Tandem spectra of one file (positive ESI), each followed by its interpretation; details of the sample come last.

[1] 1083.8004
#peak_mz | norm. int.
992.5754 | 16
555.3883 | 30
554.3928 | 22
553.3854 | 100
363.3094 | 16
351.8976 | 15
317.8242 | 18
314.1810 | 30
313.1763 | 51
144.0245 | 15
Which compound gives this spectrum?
Tentative composition C60H116NaO10S2+. Another ion of the same compound would help confirm this. Some main peaks are unassigned, so the spectrum may be mixed. Retention time: 7.2 min.

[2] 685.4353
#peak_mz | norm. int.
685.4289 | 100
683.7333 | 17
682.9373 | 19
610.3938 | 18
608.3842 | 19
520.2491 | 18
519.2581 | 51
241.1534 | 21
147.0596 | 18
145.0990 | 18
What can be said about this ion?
The ion is C42H63NaO4P+. Another ion of the same compound would help confirm this. Retention time: 7.7 min.

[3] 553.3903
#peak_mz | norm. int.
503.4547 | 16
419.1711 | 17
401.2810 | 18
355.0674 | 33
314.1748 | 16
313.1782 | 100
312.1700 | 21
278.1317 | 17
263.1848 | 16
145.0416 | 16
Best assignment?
Tentative composition C33H54NaO5+. This scan alone may not settle the call. Some main peaks are unassigned, so the spectrum may be mixed. Retention time: 7.1 min.

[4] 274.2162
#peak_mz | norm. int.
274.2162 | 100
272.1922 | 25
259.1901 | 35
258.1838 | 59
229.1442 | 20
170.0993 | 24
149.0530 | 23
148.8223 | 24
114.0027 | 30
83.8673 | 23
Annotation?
The ion is C18H28NO+. This scan alone may not settle the call. Some main peaks are unassigned, so the spectrum may be mixed. Retention time: 7.1 min.

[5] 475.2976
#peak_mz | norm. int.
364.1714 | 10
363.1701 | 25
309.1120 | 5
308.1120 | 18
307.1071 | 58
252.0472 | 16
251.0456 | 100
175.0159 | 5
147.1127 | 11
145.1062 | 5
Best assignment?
Tentatively bis(2,4-ditert-butylphenyl) hydrogen phosphate, CC(C)(C)c1ccc(OP(=O)(O)Oc2ccc(C(C)(C)C)cc2C(C)(C)C)c(C(C)(C)C)c1 (C28H43O4P, [M+H]+). Class: Organic phosphoric acids and derivatives. Retention time: 7.7 min.
Peaks: 307.1071 C16H20O4P+ | 363.1701 C20H28O4P+
Chance of each structure for C28H43O4P [M+H]+: bis(2,4-ditert-butylphenyl) hydrogen phosphate, CC(C)(C)c1ccc(OP(=O)(O)Oc2ccc(C(C)(C)C)cc2C(C)(C)C)c(C(C)(C)C)c1: 67% | none of these: 33%

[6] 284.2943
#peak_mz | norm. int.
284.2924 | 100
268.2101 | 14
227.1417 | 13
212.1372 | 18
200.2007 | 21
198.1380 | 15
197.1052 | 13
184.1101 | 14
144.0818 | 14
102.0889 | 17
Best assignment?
Tentative composition C18H38NO+. Some main peaks are unassigned, so the spectrum may be mixed. Retention time: 7.6 min.

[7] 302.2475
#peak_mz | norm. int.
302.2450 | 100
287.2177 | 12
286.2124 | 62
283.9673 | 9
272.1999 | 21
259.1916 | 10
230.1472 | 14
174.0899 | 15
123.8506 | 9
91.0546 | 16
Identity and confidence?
Tentative composition C20H32NO+. This scan alone may not settle the call. Retention time: 7.6 min.

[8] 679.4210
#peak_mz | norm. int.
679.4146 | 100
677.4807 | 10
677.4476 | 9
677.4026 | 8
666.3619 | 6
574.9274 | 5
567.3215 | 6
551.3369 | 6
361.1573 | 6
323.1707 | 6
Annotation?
Tentative composition C39H60NaO8+. Another ion of the same compound would help confirm this. Retention time: 7.0 min.

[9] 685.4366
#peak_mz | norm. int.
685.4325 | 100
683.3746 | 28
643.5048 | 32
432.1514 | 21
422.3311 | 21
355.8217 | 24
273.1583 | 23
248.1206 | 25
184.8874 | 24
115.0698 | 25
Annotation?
Tentative composition C42H63NaO4P+. Another ion of the same compound would help confirm this. Retention time: 7.3 min.

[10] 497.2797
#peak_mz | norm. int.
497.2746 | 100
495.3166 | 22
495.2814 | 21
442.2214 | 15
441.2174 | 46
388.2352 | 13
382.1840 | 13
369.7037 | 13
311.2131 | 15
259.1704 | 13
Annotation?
The ion is C28H43NaO4P+. Another ion of the same compound would help confirm this. Retention time: 7.6 min.

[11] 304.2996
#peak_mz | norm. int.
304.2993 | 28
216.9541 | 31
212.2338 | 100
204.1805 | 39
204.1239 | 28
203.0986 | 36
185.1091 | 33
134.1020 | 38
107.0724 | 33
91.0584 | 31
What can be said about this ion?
Tentative composition C21H38N+. Some main peaks are unassigned, so the spectrum may be mixed. Retention time: 7.0 min.

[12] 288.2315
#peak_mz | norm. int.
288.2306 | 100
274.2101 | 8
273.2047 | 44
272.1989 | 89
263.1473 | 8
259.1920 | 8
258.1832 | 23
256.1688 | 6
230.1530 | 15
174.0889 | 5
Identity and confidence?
Tentative composition C19H30NO+. Retention time: 7.3 min.
Peaks: 174.0889 C11H12NO+ | 230.1530 C15H20NO+ | 258.1832 C17H24NO+ | 272.1989 C18H26NO+ | 288.2306 C19H30NO+ (precursor)

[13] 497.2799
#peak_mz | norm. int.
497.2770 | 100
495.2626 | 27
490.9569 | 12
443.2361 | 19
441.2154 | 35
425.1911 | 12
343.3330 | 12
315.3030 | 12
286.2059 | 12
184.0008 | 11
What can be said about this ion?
The ion is C28H43NaO4P+. Another ion of the same compound would help confirm this. Retention time: 7.6 min.

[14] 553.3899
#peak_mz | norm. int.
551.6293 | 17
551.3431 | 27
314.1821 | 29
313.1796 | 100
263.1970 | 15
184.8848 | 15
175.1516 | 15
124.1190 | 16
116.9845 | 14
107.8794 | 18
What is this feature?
Tentative composition C33H54NaO5+. This scan alone may not settle the call. Some main peaks are unassigned, so the spectrum may be mixed. Retention time: 7.1 min.

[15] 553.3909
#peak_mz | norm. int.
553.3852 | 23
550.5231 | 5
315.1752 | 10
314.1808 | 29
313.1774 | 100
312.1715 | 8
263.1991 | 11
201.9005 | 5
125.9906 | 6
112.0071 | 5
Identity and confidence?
[M+Na]+ of C33H54O5; a weak lead is vitamin e succinate, Cc1c(C)c2c(c(C)c1OC(=O)CCC(=O)O)CCC(C)(CCCC(C)CCCC(C)CCCC(C)C)O2 or something close to it. This scan alone may not settle the call. Retention time: 7.2 min.
Chance of each structure for C33H54O5 [M+Na]+: vitamin e succinate, Cc1c(C)c2c(c(C)c1OC(=O)CCC(=O)O)CCC(C)(CCCC(C)CCCC(C)CCCC(C)C)O2: 53% | none of these: 47%

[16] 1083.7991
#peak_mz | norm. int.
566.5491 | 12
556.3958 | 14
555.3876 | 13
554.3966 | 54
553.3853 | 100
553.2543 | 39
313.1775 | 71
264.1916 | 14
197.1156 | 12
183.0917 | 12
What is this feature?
Tentative composition C60H116NaO10S2+. Another ion of the same compound would help confirm this. Some main peaks are unassigned, so the spectrum may be mixed. Retention time: 7.2 min.

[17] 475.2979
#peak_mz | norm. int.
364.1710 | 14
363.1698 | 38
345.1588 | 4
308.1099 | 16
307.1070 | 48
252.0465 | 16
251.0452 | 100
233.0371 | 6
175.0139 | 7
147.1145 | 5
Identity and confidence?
Likely formula C28H43O4P ([M+H]+, ion C28H44O4P+). Class: Organic phosphoric acids and derivatives. Retention time: 7.6 min.
Peaks: 147.1145 C11H15+ | 175.0139 C6H8O4P+ | 251.0452 C12H12O4P+ | 307.1070 C16H20O4P+ | 345.1588 C20H26O3P+ | 363.1698 C20H28O4P+
Chance of each structure for C28H43O4P [M+H]+: bis(2,4-ditert-butylphenyl) hydrogen phosphate, CC(C)(C)c1ccc(OP(=O)(O)Oc2ccc(C(C)(C)C)cc2C(C)(C)C)c(C(C)(C)C)c1: 30% | bis(2,6-ditert-butylphenyl) hydrogen phosphate, CC(C)(C)c1cccc(C(C)(C)C)c1OP(=O)(O)Oc1c(C(C)(C)C)cccc1C(C)(C)C: 7% | CC(C)(C)CC(C)(C)c1ccc(OP(=O)(O)Oc2ccc(C(C)(C)CC(C)(C)C)cc2)cc1: 4% | bis(3,5-ditert-butylphenyl) hydrogen phosphate, CC(C)(C)c1cc(OP(=O)(O)Oc2cc(C(C)(C)C)cc(C(C)(C)C)c2)cc(C(C)(C)C)c1: 3% | none of these: 56%

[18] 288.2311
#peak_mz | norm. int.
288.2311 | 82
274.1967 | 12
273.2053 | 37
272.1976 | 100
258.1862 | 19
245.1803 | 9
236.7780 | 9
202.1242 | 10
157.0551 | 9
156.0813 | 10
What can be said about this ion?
Tentative composition C19H30NO+. This scan alone may not settle the call. Retention time: 7.4 min.
Peaks: 156.0813 C11H10N+ | 202.1242 C13H16NO+ | 258.1862 C17H24NO+ | 272.1976 C18H26NO+ | 288.2311 C19H30NO+ (precursor)

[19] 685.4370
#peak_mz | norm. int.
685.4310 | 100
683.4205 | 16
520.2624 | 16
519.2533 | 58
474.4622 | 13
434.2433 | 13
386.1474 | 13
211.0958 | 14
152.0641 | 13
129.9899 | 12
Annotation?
Tentative composition C42H63NaO4P+. Another ion of the same compound would help confirm this. Retention time: 7.7 min.

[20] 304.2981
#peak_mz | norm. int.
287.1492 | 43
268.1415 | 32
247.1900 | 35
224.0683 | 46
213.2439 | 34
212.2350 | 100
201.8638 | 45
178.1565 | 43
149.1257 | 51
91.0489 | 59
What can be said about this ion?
Tentative composition C21H38N+. This scan alone may not settle the call. Some main peaks are unassigned, so the spectrum may be mixed. Retention time: 7.5 min.

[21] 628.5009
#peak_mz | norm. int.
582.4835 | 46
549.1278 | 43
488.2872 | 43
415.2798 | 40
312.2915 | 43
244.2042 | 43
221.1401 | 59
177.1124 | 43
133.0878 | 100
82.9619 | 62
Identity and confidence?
Tentative composition C32H70NO10+. Retention time: 6.9 min.

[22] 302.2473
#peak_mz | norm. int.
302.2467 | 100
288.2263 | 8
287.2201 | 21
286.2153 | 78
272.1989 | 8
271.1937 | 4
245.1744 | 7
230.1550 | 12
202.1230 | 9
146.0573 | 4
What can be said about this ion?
Tentative composition C20H32NO+. Retention time: 7.6 min.
Peaks: 202.1230 C13H16NO+ | 230.1550 C15H20NO+ | 272.1989 C18H26NO+ | 286.2153 C19H28NO+ | 302.2467 C20H32NO+ (precursor)

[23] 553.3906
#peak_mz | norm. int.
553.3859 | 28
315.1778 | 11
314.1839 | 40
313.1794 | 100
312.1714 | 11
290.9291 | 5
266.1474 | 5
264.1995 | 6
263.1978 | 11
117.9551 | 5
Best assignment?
[M+Na]+ of C33H54O5; a weak lead is vitamin e succinate, Cc1c(C)c2c(c(C)c1OC(=O)CCC(=O)O)CCC(C)(CCCC(C)CCCC(C)CCCC(C)C)O2 or something close to it. This scan alone may not settle the call. Retention time: 7.2 min.
Chance of each structure for C33H54O5 [M+Na]+: vitamin e succinate, Cc1c(C)c2c(c(C)c1OC(=O)CCC(=O)O)CCC(C)(CCCC(C)CCCC(C)CCCC(C)C)O2: 53% | none of these: 47%

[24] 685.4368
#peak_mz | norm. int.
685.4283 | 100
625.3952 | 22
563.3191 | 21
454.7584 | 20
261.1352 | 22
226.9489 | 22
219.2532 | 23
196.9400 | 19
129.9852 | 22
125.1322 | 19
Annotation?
Tentative composition C42H63NaO4P+. Another ion of the same compound would help confirm this. Retention time: 7.1 min.

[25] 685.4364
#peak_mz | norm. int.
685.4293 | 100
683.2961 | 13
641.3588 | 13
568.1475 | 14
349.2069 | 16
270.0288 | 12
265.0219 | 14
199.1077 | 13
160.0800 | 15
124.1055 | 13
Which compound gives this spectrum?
The ion is C42H63NaO4P+. Another ion of the same compound would help confirm this. Retention time: 7.4 min.

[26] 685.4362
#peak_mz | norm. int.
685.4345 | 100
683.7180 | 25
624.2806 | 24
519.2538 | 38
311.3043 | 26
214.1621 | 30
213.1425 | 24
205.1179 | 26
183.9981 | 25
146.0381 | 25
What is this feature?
The ion is C42H63NaO4P+. Another ion of the same compound would help confirm this. Retention time: 7.6 min.

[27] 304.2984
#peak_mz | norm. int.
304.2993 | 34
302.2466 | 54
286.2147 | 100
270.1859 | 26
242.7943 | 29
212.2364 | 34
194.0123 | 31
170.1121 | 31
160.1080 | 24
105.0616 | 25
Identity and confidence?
Tentative composition C21H38N+. This scan alone may not settle the call. Some main peaks are unassigned, so the spectrum may be mixed. Retention time: 7.7 min.

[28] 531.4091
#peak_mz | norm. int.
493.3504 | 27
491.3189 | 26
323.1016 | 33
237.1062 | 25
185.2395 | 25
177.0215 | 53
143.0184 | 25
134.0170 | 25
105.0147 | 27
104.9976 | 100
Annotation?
Tentative composition C30H59O5S+. This scan alone may not settle the call. Some main peaks are unassigned, so the spectrum may be mixed. Retention time: 7.1 min.

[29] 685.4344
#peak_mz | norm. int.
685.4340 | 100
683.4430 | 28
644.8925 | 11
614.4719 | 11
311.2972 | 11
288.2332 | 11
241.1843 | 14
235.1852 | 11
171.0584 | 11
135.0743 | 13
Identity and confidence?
Tentative composition C42H63NaO4P+. Another ion of the same compound would help confirm this. Retention time: 7.4 min.

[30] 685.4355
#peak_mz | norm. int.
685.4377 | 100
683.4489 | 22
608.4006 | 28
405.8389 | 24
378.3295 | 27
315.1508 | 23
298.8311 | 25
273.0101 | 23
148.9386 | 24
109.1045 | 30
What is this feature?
The ion is C42H63NaO4P+. Another ion of the same compound would help confirm this. Retention time: 7.2 min.

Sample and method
Instrument: maXis
Preparation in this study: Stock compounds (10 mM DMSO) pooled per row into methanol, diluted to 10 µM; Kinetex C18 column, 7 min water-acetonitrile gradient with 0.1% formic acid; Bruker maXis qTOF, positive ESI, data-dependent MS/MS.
Run type: standard
Extract: methanol
Dose: 10 µM
Dataset: NIH Pharmacologically Active Library
Repository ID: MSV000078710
